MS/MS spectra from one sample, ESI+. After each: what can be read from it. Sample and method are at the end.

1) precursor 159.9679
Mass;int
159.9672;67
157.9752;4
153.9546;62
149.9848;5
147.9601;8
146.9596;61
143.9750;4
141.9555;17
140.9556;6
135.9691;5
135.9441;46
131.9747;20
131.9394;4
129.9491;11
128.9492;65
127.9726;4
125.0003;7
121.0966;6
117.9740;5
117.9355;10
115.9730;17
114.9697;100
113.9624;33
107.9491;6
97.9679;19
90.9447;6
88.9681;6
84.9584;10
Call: Likely inorganic or metal-containing ion. Estimated probability 0.80. RT 14.8 min.

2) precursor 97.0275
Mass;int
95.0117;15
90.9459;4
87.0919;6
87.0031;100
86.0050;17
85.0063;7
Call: Best ion formula, uncertain: C5H5O2+. A better scan would help confirm this. Much of the strong signal is not assigned to this ion. RT 14.8 min.

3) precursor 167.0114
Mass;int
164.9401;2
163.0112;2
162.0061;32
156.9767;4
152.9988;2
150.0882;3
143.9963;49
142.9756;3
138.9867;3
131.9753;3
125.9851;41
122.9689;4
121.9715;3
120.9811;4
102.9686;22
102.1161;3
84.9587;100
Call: Likely inorganic or metal-containing ion. Estimated probability 0.80. RT 14.8 min.

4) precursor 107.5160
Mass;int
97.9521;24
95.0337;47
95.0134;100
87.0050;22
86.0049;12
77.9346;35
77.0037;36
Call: Formula: undetermined. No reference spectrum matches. RT 14.8 min.

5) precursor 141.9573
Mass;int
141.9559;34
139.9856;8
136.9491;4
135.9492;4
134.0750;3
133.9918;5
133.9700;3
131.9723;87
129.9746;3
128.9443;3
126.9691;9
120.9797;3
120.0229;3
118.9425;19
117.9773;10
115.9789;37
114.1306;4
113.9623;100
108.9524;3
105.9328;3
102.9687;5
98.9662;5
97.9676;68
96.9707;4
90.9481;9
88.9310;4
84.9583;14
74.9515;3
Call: Likely inorganic or metal-containing ion. Estimated probability 0.80. RT 14.9 min.

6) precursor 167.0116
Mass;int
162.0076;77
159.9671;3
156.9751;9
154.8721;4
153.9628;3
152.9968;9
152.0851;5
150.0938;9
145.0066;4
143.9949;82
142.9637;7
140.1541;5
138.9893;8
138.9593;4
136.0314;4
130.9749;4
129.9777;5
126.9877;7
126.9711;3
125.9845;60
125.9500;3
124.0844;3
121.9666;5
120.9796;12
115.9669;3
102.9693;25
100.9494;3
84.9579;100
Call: Reads as calcium adduct ion (CaC5H7N2O2+). Estimated probability 0.86. RT 14.9 min.

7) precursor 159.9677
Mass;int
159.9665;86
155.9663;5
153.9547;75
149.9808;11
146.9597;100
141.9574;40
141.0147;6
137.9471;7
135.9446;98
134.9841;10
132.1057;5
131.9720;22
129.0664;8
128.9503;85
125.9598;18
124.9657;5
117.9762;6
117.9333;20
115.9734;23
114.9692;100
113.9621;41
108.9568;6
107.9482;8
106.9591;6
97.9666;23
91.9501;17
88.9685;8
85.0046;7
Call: Likely inorganic or metal-containing ion. Estimated probability 0.80. RT 14.9 min.

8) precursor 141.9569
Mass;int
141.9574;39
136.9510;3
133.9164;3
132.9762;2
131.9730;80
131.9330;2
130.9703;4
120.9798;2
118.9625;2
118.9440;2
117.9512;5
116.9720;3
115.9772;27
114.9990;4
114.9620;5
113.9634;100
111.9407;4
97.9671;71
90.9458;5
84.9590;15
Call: Likely inorganic or metal-containing ion. Estimated probability 0.80. RT 14.9 min.

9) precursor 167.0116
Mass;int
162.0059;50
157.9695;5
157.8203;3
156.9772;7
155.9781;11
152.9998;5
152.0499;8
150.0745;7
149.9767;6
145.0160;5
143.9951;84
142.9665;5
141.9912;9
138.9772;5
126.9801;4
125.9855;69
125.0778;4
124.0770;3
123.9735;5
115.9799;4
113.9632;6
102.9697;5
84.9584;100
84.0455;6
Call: Reads as calcium adduct ion (CaC5H7N2O2+). A better scan would help confirm this. Estimated probability 0.84. RT 14.9 min.

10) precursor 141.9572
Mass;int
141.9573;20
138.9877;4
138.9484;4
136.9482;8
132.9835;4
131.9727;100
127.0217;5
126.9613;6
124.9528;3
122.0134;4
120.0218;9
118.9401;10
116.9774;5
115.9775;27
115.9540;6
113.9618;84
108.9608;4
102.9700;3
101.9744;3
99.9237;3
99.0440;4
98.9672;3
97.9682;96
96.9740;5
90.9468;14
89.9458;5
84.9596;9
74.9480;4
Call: Likely inorganic or metal-containing ion. Estimated probability 0.80. RT 14.9 min.

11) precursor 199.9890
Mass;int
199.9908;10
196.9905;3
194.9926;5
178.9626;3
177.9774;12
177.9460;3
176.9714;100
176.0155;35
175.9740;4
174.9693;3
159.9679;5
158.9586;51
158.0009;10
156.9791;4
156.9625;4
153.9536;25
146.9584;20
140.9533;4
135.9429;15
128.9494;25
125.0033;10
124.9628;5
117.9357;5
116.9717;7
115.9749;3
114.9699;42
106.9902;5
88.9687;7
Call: Likely inorganic or metal-containing ion. Estimated probability 0.80. RT 14.9 min.

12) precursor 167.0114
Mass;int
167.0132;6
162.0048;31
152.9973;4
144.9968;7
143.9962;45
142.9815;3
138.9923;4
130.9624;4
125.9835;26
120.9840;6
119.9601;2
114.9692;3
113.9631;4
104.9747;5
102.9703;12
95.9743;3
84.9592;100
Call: Likely inorganic or metal-containing ion. Estimated probability 0.80. RT 14.9 min.

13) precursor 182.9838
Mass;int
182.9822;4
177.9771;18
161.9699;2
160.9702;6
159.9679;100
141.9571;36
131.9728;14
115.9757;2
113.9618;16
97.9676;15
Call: Likely inorganic or metal-containing ion. Estimated probability 0.80. RT 14.9 min.

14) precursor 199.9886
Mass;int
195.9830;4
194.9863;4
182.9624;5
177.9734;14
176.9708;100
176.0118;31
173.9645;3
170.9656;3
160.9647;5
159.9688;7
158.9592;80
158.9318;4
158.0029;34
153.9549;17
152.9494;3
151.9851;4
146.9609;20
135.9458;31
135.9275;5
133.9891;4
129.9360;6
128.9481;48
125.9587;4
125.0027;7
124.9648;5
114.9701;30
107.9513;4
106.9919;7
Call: Likely inorganic or metal-containing ion. Estimated probability 0.80. RT 14.9 min.

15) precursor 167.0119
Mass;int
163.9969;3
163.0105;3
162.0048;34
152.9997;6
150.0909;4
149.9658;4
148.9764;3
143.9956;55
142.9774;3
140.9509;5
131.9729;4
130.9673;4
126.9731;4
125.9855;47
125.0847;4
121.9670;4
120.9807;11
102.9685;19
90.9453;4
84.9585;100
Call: Likely inorganic or metal-containing ion. Estimated probability 0.80. RT 14.9 min.

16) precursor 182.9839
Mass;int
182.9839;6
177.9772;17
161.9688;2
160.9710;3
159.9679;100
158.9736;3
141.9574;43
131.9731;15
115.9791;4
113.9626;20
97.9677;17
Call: Likely inorganic or metal-containing ion. Estimated probability 0.80. RT 14.9 min.

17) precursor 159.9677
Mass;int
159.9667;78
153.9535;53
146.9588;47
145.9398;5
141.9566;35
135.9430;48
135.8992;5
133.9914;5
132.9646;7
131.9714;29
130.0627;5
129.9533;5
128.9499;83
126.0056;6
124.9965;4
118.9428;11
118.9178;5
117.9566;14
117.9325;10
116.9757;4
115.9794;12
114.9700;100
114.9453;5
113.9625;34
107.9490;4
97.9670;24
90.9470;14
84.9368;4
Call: Likely inorganic or metal-containing ion. Estimated probability 0.80. RT 14.9 min.

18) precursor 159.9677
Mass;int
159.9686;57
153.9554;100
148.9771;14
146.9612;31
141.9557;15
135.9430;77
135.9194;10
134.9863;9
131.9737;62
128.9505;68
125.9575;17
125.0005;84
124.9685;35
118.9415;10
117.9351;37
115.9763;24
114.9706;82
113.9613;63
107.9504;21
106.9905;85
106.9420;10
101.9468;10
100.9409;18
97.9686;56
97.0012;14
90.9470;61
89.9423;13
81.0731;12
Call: Likely inorganic or metal-containing ion. Estimated probability 0.80. RT 15.0 min.

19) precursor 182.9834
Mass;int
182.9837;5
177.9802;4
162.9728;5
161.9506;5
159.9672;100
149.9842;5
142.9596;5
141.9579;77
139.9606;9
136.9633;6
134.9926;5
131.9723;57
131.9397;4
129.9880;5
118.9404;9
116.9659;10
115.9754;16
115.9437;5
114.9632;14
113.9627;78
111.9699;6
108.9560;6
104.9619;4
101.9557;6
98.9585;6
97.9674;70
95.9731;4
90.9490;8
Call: Likely inorganic or metal-containing ion. Estimated probability 0.80. RT 15.0 min.

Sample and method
Sample origin: Citrus sinensis
MS platform: maXis 4G
Preparation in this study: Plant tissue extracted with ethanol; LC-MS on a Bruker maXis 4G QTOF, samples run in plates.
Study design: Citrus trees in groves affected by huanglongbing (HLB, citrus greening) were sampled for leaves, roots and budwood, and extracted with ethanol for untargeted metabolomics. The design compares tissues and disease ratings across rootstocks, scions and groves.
Genotype: rootstock: Cleopatra Mandarin
Material: Leaf
Hlb disease rating: 3
Strain: Temple
Project: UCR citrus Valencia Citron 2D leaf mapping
Tags: citrus, HLB, greening, leaf, orange, citron
